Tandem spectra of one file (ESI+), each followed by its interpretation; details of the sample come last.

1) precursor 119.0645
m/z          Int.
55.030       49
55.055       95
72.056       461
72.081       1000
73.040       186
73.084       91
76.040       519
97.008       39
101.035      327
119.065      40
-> No confident match or formula. It comes off at 17 s.

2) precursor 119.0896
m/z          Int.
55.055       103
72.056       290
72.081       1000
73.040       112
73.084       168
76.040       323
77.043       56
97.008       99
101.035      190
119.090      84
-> Not annotated. It comes off at 17 s.

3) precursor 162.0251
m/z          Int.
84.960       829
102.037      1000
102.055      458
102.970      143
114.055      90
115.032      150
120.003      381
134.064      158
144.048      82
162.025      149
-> Not annotated. It comes off at 17 s.

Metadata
Acquired on: Q Exactive
Run details: method: C18 reversed-phase UHPLC, Q Exactive, LC-MS/MS; run type: standard; material: Sigma chemical standard mixture
Data set: ONR - Primary - Standards
